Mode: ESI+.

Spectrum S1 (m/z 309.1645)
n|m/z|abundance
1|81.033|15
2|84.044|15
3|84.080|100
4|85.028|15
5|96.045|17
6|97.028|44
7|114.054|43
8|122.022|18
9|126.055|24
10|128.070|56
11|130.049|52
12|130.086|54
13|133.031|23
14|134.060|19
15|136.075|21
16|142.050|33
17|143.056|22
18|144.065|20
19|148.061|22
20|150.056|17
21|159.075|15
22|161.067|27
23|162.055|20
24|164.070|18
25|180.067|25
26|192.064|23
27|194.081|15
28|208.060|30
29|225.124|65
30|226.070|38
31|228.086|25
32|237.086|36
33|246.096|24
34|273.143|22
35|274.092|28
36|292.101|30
Tentatively fructosyl-lysine, NC(CCCCNCC(=O)C(O)C(O)C(O)CO)C(=O)O (C12H24N2O7, [M+H]+). RT = 0.2 min.
Chance of each structure for C12H24N2O7 [M+H]+: fructosyl-lysine, NC(CCCCNCC(=O)C(O)C(O)C(O)CO)C(=O)O: 0.58 | something else: 0.42
Peak formulas, by exact mass: 81.033 C5H5O+ | 84.044 C4H6NO+ | 84.080 C5H10N+ | 85.028 C4H5O2+ | 96.045 C5H6NO+ | 97.028 C5H5O2+ | 114.054 C5H8NO2+ | 122.022 C6H4NO2+ | 126.055 C6H8NO2+ | 128.070 C6H10NO2+ | 130.049 C5H8NO3+ | 130.086 C6H12NO2+ | 134.060 C8H8NO+ | 136.075 C8H10NO+ | 142.050 C6H8NO3+ | 144.065 C6H10NO3+ | 148.061 C5H10NO4+ | 159.075 C6H11N2O3+ | 162.055 C9H8NO2+ | 164.070 C9H10NO2+ | 192.064 C10H10NO3+ | 194.081 C10H12NO3+ | 225.124 C11H17N2O3+ loss of CH8O4 | 228.086 C10H14NO5+ loss of C2H11NO2 | 246.096 C10H16NO6+ loss of C2H9NO | 273.143 C12H21N2O5+ loss of 2 H2O

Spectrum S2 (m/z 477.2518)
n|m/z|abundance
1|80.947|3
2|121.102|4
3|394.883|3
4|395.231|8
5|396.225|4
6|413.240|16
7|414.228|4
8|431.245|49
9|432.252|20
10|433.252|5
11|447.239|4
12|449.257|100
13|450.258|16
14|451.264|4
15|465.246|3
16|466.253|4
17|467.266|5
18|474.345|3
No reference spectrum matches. No confident formula. Precursor loses CO to 449.257, CH2O2 to 431.245. RT = 5.4 min

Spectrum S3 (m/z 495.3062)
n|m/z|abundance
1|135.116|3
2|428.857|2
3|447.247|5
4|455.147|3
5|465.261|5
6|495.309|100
C29H44NaO5+; most likely C29H44O5 as [M+Na]+. No structure assigned. Another ion of the same compound would help confirm this. RT = 5.2 min.
Peak formulas, by exact mass: 135.116 C10H15+ | 465.261 C27H38NaO5+ loss of C2H6 | 495.309 precursor

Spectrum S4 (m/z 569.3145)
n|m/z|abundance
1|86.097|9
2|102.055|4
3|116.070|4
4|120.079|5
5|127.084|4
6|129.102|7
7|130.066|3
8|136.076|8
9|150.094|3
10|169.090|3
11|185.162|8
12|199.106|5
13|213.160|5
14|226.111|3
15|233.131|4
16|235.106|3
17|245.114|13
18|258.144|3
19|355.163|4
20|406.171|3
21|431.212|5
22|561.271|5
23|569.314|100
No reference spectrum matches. No confident formula. By mass alone: 116.070 C5H10NO2+, 102.055 C4H8NO2+, 86.097 C5H12N+. Commonly read as 86.097 (leucine or isoleucine immonium), though other structures fit. RT = 3.3 min

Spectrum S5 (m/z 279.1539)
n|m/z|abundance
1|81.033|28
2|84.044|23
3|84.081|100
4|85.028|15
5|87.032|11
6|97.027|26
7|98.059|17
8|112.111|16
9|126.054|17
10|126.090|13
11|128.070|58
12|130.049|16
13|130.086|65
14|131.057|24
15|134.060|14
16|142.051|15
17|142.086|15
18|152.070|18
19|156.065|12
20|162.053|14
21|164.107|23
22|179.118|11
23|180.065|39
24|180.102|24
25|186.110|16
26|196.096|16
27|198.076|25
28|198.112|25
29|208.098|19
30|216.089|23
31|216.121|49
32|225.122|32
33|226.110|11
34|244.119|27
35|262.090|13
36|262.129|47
C11H23N2O6+; most likely C11H22N2O6 as [M+H]+. No structure assigned. RT = 0.2 min.
Chance of each structure for C11H22N2O6 [M+H]+: NC(CCCCNCC(=O)C(O)C(O)CO)C(=O)O: 0.35 | NC(CCCCNCC1(O)OCC(O)C1O)C(=O)O: 0.11 | something else: 0.54
Peak formulas, by exact mass: 81.033 C5H5O+ | 84.044 C4H6NO+ | 84.081 C5H10N+ | 85.028 C4H5O2+ | 97.027 C5H5O2+ | 98.059 C5H8NO+ | 112.111 C7H14N+ | 126.054 C6H8NO2+ | 126.090 C7H12NO+ | 128.070 C6H10NO2+ | 130.049 C5H8NO3+ | 130.086 C6H12NO2+ | 134.060 C8H8NO+ | 142.051 C9H6N2+• | 142.086 C7H12NO2+ | 152.070 C8H10NO2+ | 164.107 C10H14NO+ | 179.118 C10H15N2O+ | 180.065 C9H10NO3+ loss of C2H13NO3 | 180.102 C10H14NO2+ loss of CH9NO4 | 196.096 C10H14NO3+ loss of CH9NO3 | 198.076 C9H12NO4+ loss of C2H11NO2 | 198.112 C10H16NO3+ loss of CH7NO3 | 216.121 C10H18NO4+ loss of CH5NO2 | 225.122 C11H17N2O3+ loss of 3 H2O | 244.119 C11H18NO5+ loss of H2O + NH3 | 262.129 C11H20NO6+ loss of NH3

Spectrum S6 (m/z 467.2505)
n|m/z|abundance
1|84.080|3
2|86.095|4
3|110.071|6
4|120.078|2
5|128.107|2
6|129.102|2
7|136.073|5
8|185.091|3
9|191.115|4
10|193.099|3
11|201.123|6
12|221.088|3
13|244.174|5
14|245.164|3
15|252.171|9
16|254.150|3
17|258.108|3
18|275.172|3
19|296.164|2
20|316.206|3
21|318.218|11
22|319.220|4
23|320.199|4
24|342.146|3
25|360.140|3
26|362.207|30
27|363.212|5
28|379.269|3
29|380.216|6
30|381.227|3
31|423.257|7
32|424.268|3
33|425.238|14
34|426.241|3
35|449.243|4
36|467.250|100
C22H35N4O7+; most likely C22H34N4O7 as [M+H]+. No structure assigned. A better scan would help confirm this. RT = 2.5 min.
Chance of each structure for C22H34N4O7 [M+H]+: CC(=O)NC(CCCCN=c1ccn(CCCCC(NC(C)=O)C(=O)O)c(C)c1O)C(=O)O: 0.22 | something else: 0.78
Peak formulas, by exact mass: 84.080 C5H10N+ | 86.095 C5H12N+ | 110.071 C5H8N3+ | 128.107 C7H14NO+ | 129.102 C6H13N2O+ | 185.091 C8H13N2O3+ | 193.099 C15H13+ | 201.123 C9H17N2O3+ | 221.088 C6H13N4O5+ | 245.164 C15H21N2O+ | 254.150 C12H20N3O3+ | 258.108 C10H16N3O5+ | 296.164 C19H22NO2+ | 320.199 C20H24N4+• | 360.140 C19H22NO6+ | 362.207 C19H28N3O4+ | 379.269 C20H35N4O3+ loss of C2O4 | 380.216 C19H30N3O5+ loss of C3H5NO2 | 423.257 C21H35N4O5+ loss of CO2 | 425.238 C20H33N4O6+ loss of C2H2O | 467.250 precursor

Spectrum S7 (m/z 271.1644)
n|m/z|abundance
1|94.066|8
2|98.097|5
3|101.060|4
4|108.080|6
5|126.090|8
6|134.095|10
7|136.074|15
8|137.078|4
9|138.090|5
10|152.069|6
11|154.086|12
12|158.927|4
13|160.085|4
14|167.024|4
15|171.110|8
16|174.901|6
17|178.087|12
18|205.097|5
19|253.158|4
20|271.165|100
Ion formula probably C13H23N2O4+. RT = 2.1 min.
Peak formulas, by exact mass: 98.097 C6H12N+ | 101.060 C5H9O2+ | 108.080 C7H10N+ | 126.090 C7H12NO+ | 134.095 C9H12N+ | 136.074 C8H10NO+ | 138.090 C8H12NO+ | 152.069 C8H10NO2+ | 154.086 C8H12NO2+ | 205.097 C11H13N2O2+ loss of C2H10O2 | 271.165 precursor

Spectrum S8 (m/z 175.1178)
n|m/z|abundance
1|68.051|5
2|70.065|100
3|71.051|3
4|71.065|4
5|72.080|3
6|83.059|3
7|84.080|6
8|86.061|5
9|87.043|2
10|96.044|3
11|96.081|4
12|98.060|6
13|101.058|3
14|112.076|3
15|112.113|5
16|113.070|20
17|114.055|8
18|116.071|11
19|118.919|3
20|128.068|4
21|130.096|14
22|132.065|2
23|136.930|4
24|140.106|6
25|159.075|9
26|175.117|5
Likely Arginine, NC(N)=NCCCC(N)C(=O)O (C6H14N4O2, [M+H]+). RT = 0.2 min.
Chance of each structure for C6H14N4O2 [M+H]+: Arginine, NC(N)=NCCCC(N)C(=O)O: 0.79 | something else: 0.21
Peak formulas, by exact mass: 70.065 C4H8N+ | 84.080 C5H10N+ loss of CH5N3O2 | 86.061 C4H8NO+ loss of C2H7N3O | 98.060 C5H8NO+ loss of CH7N3O | 113.070 C5H9N2O+ loss of CH6N2O | 114.055 C5H8NO2+ loss of CH7N3 | 116.071 C5H10NO2+ loss of CH5N3 | 130.096 C5H12N3O+ loss of CH3NO | 175.117 precursor

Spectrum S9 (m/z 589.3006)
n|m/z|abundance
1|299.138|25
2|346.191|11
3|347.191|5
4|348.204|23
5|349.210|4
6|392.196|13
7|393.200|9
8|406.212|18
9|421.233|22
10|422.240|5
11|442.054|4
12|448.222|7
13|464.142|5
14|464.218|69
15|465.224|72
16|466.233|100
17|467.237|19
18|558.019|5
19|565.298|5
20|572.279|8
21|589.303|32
C33H41N4O6+; most likely C33H40N4O6 as [M+H]+. No structure assigned. RT = 4.6 min.
Chance of each structure for C33H40N4O6 [M+H]+: CC=C1C(=CC2=NC(=Cc3[nH]c(CC4NC(=O)C(CC)=C4C)c(C)c3CCC(=O)O)C(CCC(=O)O)=C2C)NC(=O)C1C (in silico): 0.13 | something else: 0.87
Peak formulas, by exact mass: 299.138 C17H19N2O3+ | 347.191 C14H27N4O6+ | 348.204 C22H26N3O+ | 392.196 C23H26N3O3+ | 393.200 C20H29N2O6+ | 465.224 C28H33O6+ | 589.303 precursor

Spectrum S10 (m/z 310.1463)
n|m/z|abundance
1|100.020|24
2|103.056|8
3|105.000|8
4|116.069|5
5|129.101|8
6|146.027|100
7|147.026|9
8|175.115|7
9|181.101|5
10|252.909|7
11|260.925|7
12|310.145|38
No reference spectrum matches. Candidate ion formulas, none certain: C16H24NO3S+ (72% of fragment height). The first would be C16H23NO3S as [M+H]+. Under C16H24NO3S+: peaks explained: 181.101 C14H13+, 175.115 C9H19OS+, 147.026 C9H7S+, 146.027 C5H8NO2S+, 116.069 C5H10NO2+, 105.000 C3H5O2S+, 100.020 C4H6NS+. RT = 2.4 min

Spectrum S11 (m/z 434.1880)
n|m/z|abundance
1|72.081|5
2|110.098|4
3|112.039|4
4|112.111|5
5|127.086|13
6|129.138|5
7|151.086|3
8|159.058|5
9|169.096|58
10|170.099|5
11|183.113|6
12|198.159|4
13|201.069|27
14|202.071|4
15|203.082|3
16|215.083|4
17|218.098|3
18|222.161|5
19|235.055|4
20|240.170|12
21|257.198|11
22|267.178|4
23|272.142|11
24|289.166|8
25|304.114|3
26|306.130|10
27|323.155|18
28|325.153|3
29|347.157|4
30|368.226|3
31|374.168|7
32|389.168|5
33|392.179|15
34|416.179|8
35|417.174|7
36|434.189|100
C17H32N5O4S2+; most likely C17H31N5O4S2 as [M+H]+. No structure assigned. RT = 0.4 min.
Peak formulas, by exact mass: 72.081 C4H10N+ | 112.039 C5H6NO2+ | 112.111 C7H14N+ | 127.086 C6H11N2O+ | 129.138 C7H17N2+ | 151.086 C8H11N2O+ | 159.058 C6H11N2OS+ | 169.096 C8H13N2O2+ | 183.113 C9H15N2O2+ | 198.159 C10H20N3O+ | 203.082 C11H11N2O2+ | 218.098 C13H16NS+ | 240.170 C12H22N3O2+ | 272.142 C12H22N3O2S+ | 304.114 C12H22N3O2S2+ | 306.130 C12H24N3O2S2+ | 323.155 C12H27N4O2S2+ | 347.157 C14H27N4O2S2+ loss of C3H5NO2 | 368.226 C17H30N5O4+ loss of H2S2 | 374.168 C15H28N5O2S2+ loss of C2H4O2 | 389.168 C16H29N4O3S2+ loss of CH3NO | 392.179 C15H30N5O3S2+ loss of C2H2O | 416.179 C17H30N5O3S2+ loss of H2O | 434.189 precursor

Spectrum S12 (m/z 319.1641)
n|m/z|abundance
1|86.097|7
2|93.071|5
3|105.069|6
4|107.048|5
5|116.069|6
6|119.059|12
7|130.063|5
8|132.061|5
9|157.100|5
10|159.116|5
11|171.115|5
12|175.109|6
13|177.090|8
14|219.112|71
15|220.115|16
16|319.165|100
Ion formula probably C17H23N2O4+. A better scan would help confirm this. RT = 2.6 min.
Peak formulas, by exact mass: 86.097 C5H12N+ | 105.069 C8H9+ | 107.048 C7H7O+ | 119.059 C7H7N2+ | 130.063 C9H8N+ | 157.100 C12H13+ | 159.116 C12H15+ | 171.115 C13H15+ | 177.090 C11H13O2+ | 219.112 C12H15N2O2+ | 319.165 precursor

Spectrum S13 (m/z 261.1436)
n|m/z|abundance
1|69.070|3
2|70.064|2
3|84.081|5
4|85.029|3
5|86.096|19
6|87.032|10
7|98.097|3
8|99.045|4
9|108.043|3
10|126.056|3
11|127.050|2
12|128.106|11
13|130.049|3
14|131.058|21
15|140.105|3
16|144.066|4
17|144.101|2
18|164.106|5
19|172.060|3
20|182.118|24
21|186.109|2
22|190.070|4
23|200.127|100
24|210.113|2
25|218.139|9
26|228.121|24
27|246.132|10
Ion formula probably C11H21N2O5+. RT = 0.4 min.
Peak formulas, by exact mass: 84.081 C5H10N+ | 86.096 C5H12N+ | 128.106 C7H14NO+ | 144.066 C6H10NO3+ | 164.106 C10H14NO+ loss of CH7NO4 | 182.118 C10H16NO2+ loss of CH5NO3 | 200.127 C10H18NO3+ loss of CH3NO2 | 218.139 C10H20NO4+ loss of HNCO

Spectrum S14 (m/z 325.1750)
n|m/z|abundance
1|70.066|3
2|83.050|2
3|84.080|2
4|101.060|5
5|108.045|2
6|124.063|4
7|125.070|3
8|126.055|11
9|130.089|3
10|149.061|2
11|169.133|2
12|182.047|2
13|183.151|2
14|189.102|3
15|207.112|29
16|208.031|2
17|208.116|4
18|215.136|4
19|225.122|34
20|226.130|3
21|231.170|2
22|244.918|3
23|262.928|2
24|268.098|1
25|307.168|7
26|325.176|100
C16H25N2O5+; most likely C16H24N2O5 as [M+H]+. No structure assigned. A better scan would help confirm this. RT = 2.8 min.
Peak formulas, by exact mass: 70.066 C4H8N+ | 84.080 C5H10N+ | 101.060 C5H9O2+ | 108.045 C6H6NO+ | 124.063 C6H8N2O+• | 125.070 C6H9N2O+ | 126.055 C6H8NO2+ | 169.133 C9H17N2O+ | 189.102 C11H13N2O+ | 207.112 C11H15N2O2+ | 225.122 C11H17N2O3+ | 325.176 precursor

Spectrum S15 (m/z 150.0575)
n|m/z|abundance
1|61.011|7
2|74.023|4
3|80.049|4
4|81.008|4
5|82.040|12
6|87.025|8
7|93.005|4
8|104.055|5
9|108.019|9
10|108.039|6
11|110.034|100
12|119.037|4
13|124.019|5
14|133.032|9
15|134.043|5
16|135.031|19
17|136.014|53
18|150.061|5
Ion formula probably C5H12NO2S+. Some main peaks are unassigned, so the spectrum may be mixed. RT = 0.3 min

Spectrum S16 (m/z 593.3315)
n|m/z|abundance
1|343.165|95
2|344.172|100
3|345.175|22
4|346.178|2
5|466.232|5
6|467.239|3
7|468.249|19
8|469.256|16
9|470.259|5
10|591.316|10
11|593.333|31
C33H45N4O6+; most likely C33H44N4O6 as [M+H]+. No structure assigned. RT = 4.1 min.
Chance of each structure for C33H44N4O6 [M+H]+: CCC1=C(C)C(=O)NC1CC1=NC(=Cc2[nH]c(CC3NC(=O)C(CC)C3C)c(C)c2CCC(=O)O)C(CCC(=O)O)=C1C (in silico): 0.12 | CCC=C(C)C(Cc1[nH]c(C=C2N=C(CC3NC(=O)C(C)=C3CC)C(C)=C2CCC(=O)O)c(CCC(=O)O)c1C)NC=O: 0.04 | something else: 0.84
Peak formulas, by exact mass: 469.256 C28H37O6+ | 593.333 precursor

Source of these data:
Species: Mus musculus
Acquired on: maXis
Study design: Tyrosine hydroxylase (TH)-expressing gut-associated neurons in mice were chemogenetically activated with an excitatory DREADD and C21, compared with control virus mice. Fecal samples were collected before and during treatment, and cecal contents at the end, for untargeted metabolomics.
Preparation in this study: Samples extracted in 1:1 methanol/water with sulfamethazine, homogenized, dried and resuspended with sulfadimethoxine; C18 reversed-phase UHPLC-MS/MS on a Q-Exactive.
Run details: material: cecal contents; time: day 10 final; treatment: control virus (no DREADD) with C21; genotype: TH-Cre
